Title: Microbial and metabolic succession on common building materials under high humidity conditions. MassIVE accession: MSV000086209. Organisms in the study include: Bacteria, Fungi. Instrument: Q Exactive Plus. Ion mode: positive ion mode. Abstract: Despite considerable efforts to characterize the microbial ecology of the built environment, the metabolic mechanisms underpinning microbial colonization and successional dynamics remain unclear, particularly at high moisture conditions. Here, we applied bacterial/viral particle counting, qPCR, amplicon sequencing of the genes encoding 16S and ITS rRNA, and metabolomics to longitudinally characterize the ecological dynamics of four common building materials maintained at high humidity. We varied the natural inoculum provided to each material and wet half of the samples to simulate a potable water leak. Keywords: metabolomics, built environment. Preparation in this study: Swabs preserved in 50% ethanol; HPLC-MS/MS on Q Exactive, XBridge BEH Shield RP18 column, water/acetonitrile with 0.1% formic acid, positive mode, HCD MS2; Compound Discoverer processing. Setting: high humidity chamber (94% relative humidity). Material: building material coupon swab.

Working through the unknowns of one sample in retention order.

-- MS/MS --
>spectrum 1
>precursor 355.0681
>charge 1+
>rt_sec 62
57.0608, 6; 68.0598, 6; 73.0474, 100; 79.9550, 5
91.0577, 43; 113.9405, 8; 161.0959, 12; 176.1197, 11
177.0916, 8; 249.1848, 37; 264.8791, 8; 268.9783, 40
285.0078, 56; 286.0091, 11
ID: Reads as siloxane background ion. Estimated probability 0.95.

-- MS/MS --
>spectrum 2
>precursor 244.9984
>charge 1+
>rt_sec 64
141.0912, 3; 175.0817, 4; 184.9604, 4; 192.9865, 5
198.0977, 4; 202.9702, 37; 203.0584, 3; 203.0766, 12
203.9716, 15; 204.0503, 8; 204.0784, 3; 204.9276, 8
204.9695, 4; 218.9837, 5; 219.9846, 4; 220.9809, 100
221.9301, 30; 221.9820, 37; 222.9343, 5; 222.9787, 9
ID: Reads as inorganic or metal-containing ion. Estimated probability 0.80.

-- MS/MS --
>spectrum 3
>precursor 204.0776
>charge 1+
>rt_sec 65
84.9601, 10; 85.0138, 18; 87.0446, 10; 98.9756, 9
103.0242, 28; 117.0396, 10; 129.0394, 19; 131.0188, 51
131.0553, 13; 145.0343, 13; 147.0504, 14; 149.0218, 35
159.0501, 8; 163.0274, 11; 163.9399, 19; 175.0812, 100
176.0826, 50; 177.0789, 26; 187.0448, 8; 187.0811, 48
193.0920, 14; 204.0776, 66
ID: Neutral losses: CO to 176.0826. By mass alone: 87.0446 C4H7O2+. No formula scored well. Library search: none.

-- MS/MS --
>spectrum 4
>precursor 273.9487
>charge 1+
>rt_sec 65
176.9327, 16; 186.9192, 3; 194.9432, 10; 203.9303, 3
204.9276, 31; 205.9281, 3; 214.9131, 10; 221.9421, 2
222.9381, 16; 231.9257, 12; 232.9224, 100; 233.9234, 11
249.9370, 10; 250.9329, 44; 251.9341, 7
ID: Reads as inorganic or metal-containing ion. Estimated probability 0.80.

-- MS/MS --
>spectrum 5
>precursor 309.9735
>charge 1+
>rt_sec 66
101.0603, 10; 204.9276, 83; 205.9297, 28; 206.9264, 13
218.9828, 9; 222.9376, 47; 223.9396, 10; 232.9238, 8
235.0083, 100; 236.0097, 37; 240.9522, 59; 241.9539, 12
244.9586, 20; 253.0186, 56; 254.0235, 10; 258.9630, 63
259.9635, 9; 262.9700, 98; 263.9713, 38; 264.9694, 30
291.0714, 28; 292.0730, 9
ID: Reads as inorganic or metal-containing ion. Estimated probability 0.80.

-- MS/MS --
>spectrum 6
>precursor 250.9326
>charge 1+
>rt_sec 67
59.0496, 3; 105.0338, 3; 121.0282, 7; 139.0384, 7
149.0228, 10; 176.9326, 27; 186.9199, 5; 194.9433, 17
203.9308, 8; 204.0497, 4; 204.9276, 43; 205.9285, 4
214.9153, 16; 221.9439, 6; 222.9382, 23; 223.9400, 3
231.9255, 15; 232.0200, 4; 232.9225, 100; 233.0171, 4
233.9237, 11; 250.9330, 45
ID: Reads as inorganic or metal-containing ion. This scan alone may not settle the call. Estimated probability 0.78.

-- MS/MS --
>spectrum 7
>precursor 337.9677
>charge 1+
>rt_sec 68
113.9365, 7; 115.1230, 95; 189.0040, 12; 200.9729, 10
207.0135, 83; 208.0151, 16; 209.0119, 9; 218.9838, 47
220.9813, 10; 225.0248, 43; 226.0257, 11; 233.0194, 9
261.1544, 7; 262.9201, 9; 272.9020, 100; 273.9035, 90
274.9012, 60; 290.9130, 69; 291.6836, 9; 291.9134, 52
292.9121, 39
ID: Reads as inorganic or metal-containing ion. Estimated probability 0.80.

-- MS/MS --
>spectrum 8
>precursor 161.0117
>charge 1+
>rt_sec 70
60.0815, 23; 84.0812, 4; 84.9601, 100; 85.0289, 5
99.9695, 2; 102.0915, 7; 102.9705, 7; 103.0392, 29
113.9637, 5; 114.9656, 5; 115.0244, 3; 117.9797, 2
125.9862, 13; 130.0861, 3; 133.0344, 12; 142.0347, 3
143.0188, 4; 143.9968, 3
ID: Reads as inorganic or metal-containing ion. This scan alone may not settle the call. Estimated probability 0.78.

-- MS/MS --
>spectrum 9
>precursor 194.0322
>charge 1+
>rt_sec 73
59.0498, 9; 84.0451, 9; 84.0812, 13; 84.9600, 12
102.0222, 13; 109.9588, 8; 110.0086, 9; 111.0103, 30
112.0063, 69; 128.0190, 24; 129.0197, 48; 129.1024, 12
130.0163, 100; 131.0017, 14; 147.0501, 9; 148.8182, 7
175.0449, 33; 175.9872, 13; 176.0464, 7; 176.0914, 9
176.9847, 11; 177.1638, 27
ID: Best ion formula, uncertain: C6H9KN3O2+. Another ion of the same compound would help confirm this. Much of the strong signal is not assigned to this ion.

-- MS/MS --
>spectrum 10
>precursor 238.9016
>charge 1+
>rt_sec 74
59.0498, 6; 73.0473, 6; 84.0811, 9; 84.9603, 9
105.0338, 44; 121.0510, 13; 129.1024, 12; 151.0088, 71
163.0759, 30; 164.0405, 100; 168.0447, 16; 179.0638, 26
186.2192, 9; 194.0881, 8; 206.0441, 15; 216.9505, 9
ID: No formula scored well. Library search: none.

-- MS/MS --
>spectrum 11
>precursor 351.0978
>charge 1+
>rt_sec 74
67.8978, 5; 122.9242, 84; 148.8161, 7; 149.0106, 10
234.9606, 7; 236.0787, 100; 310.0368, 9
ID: Best ion formula, uncertain: C19H20KO4+. Another ion of the same compound would help confirm this.

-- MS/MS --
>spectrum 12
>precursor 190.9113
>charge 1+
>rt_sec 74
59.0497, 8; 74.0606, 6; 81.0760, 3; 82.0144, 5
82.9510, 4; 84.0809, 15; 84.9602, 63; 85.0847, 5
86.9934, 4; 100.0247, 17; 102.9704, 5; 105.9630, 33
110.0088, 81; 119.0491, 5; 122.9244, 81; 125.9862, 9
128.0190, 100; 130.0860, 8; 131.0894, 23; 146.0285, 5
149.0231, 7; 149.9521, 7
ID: Reads as inorganic or metal-containing ion. Estimated probability 0.80.

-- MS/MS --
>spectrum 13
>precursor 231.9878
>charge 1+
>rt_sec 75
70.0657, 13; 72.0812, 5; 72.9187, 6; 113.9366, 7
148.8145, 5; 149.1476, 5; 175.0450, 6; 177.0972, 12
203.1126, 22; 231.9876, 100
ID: No formula scored well. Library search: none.

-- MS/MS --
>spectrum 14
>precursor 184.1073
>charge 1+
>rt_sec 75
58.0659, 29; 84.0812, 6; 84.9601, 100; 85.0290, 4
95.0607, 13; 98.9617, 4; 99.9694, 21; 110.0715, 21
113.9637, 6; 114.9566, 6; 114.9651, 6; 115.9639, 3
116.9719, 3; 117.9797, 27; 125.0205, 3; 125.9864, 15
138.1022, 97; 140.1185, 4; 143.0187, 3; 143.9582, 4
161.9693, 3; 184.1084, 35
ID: Likely formula C8H13N3O2 ([M+H]+, ion C8H14N3O2+).

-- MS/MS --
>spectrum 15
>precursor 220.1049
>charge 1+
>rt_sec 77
51.0719, 5; 79.9049, 6; 113.9345, 8; 117.0424, 9 = C5H6N2Na+
133.0372, 70 = C5H6N2NaO+; 138.0549, 8 = C7H8NO2+; 146.0685, 100 = C6H9N3Na+; 148.8140, 9
176.1161, 8 = C8H15N3Na+; 201.9738, 44; 202.9711, 29; 220.1046, 46 = precursor
ID: Best ion formula, uncertain: C9H15N3NaO2+. Estimated probability 0.51.
Possible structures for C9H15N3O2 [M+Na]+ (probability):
- 2-[ethyl(methyl)amino]-3-(1H-imidazol-5-yl)propanoic acid, CCN(C)C(Cc1cnc[nH]1)C(=O)O 0.17
- Hercynine, C[N+](C)(C)C(Cc1cnc[nH]1)C(=O)[O-] 0.12
- not listed 0.71

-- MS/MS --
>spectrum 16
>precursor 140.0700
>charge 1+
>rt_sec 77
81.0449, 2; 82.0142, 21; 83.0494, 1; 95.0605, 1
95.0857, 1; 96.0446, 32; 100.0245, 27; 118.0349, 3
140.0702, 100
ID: Composition C7H10NO2+; not identified further.

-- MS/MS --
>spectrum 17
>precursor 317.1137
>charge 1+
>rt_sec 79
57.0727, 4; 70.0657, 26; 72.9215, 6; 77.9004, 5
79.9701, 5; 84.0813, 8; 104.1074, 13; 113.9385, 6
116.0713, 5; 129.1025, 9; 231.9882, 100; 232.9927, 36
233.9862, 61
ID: By mass alone: 129.1025 C6H13N2O+, 116.0713 C5H10NO2+, 104.1074 C5H14NO+, 84.0813 C5H10N+, 70.0657 C4H8N+. No formula scored well. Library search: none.

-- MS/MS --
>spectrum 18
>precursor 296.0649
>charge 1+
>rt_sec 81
86.0968, 15 = C5H12N+; 104.1072, 100 = C5H14NO+ choline; 105.1105, 4; 236.9919, 27 = C5H11KO6P+ (piece *CCOP(=O)([O-])OCC(O)CO)
296.0648, 11 = precursor
ID: Likely Glycero-3-phosphocholine, C[N+](C)(C)CCOP(=O)([O-])OCC(O)CO (C8H20NO6P, [M+K]+). Likely class: Glycerophospholipids. Estimated probability 0.87.
Possible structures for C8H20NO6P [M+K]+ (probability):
- Glycero-3-phosphocholine, C[N+](C)(C)CCOP(=O)([O-])OCC(O)CO 0.87
- not listed 0.13

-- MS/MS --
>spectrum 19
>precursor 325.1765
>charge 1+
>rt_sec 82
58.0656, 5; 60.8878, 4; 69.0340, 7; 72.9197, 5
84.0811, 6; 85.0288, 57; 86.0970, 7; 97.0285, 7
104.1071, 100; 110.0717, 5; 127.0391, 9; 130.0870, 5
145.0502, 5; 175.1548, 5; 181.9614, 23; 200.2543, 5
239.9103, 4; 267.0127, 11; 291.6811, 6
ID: By mass alone: 130.0870 C6H12NO2+, 127.0391 C6H7O3+, 104.1071 C5H14NO+, 97.0285 C5H5O2+, 86.0970 C5H12N+, 85.0288 C4H5O2+, 84.0811 C5H10N+, 69.0340 C4H5O+. No formula scored well. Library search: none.

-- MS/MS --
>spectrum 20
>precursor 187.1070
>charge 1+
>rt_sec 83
67.0546, 2; 70.0657, 38 = C4H8N+; 72.0813, 9 = C4H10N+; 84.0447, 11 = C4H6NO+
84.0811, 13 = C5H10N+; 86.0968, 4; 101.9647, 4; 102.0553, 4 = C4H8NO2+
109.1012, 2; 113.9637, 4; 116.0705, 100 = C5H10NO2+; 117.0737, 2
119.9751, 4; 130.0497, 4; 165.1128, 5; 169.0971, 4
171.1495, 2; 183.1492, 6; 187.1069, 32 = precursor
ID: Likely Alanyl-proline, CC(N)C(=O)N1CCCC1C(=O)O or a close isomer (C8H14N2O3, [M+H]+). Likely class: Carboxylic acids and derivatives. Estimated probability 0.76.
Possible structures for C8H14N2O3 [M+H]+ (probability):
- Alanyl-proline, CC(N)C(=O)N1CCCC1C(=O)O 0.76
- not listed 0.24

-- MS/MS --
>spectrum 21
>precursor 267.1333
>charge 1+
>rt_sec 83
60.0449, 4 = C2H6NO+; 84.0811, 25 = C5H10N+; 85.0650, 3 = C5H9O+; 86.0966, 1 = C5H12N+
96.0447, 9 = C5H6NO+; 98.9844, 3; 106.0498, 4 = C3H8NO3+; 110.0963, 3 = C7H12N+
122.0710, 3; 126.0916, 5 = C7H12NO+; 129.0029, 3; 130.0860, 18 = C6H12NO2+
136.0614, 30 = C4H10NO4+; 143.0184, 2; 154.0862, 2 = C8H12NO2+; 172.0963, 7 = C8H14NO3+
189.0236, 5; 221.0317, 3; 225.1225, 5 = C11H17N2O3+; 239.0424, 1
249.0443, 2; 267.1331, 100 = precursor
ID: Best ion formula, uncertain: C13H19N2O4+. Estimated probability 0.83.
Possible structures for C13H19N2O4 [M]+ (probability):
- CC(=O)NC(CCCC[n+]1cccc(O)c1)C(=O)O (in silico) 0.22
- not listed 0.78

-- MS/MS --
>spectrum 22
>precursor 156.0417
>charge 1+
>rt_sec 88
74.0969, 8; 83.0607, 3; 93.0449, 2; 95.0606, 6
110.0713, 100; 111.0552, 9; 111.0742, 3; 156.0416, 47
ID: No formula scored well. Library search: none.
